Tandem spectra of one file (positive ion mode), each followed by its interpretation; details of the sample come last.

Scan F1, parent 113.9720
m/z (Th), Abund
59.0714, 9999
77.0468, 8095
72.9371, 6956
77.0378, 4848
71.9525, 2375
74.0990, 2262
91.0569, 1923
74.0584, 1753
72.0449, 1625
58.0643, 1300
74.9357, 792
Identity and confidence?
Reads as inorganic or metal-containing ion. A better scan would help confirm this. Estimated probability 0.78. Retention 2.3 min.

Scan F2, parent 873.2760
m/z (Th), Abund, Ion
147.0440, 9999, C9H7O2+
287.0550, 7426, C15H11O6+
309.0977, 6240, C15H17O7+
387.1441, 3025, C21H23O7+
317.1019, 1544, C17H17O6+
148.0488, 1340, 
139.0394, 1085, C7H7O3+
191.0722, 1020, C11H11O3+
288.0611, 953, 
310.1034, 879, 
165.0561, 860, C9H9O3+
291.0851, 857, C15H15O6+
279.0882, 768, C14H15O6+
388.1459, 701, 
263.0961, 661, 
129.0566, 628, 
299.0904, 452, C17H15O5+
261.0770, 445, C14H13O5+
85.0291, 434, C4H5O2+
179.0683, 393, 
455.1511, 373, 
389.1579, 351, 
153.0164, 340, 
485.1465, 328, 
What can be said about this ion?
Ion formula probably C42H49O20+. Another ion of the same compound would help confirm this. Estimated probability 0.72. Retention 3.9 min.

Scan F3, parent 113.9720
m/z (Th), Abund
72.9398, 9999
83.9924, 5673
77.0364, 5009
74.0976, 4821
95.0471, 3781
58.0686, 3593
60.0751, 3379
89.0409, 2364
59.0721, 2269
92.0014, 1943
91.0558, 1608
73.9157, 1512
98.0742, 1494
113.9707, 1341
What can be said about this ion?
Reads as inorganic or metal-containing ion. A better scan would help confirm this. Estimated probability 0.78. Retention 4.0 min.

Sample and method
Organism: Camellia sinensis
Study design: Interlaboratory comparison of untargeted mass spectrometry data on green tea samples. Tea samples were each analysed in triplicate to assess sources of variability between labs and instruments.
Material: green tea
Dataset: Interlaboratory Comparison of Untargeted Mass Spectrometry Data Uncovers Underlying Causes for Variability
